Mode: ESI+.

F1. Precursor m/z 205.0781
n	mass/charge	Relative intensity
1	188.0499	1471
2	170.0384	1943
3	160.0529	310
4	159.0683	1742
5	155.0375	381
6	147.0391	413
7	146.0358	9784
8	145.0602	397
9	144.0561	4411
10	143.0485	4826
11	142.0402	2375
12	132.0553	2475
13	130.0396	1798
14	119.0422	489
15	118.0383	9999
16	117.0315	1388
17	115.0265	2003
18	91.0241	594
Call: No annotation. tR 56 s.

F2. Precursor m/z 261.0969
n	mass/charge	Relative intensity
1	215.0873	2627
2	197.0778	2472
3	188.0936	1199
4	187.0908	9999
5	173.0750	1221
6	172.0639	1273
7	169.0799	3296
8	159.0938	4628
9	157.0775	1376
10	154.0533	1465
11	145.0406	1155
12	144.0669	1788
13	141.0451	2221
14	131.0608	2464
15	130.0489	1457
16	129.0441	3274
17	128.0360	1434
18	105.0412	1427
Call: Small ions: 141.0451 C9H5N2+, 131.0608 C8H7N2+, 129.0441 C8H5N2+. tR 131 s.

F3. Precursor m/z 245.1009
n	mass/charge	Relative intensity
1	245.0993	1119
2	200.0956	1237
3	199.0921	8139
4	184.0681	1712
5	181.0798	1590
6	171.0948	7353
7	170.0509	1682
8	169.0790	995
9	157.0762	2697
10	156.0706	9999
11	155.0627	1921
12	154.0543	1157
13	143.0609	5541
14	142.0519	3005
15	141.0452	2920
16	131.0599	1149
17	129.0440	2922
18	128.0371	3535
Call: Small ions: 131.0599 C8H7N2+, 129.0440 C8H5N2+. tR 165 s.

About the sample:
Organism: Lactarius luculentus var. laetus
Instrument: impact HD
Extract: methanol
Material: mushroom fruiting body tissue
Setting: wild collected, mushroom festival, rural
Title: Mount Pisgah Mushrooms 2019 Samples
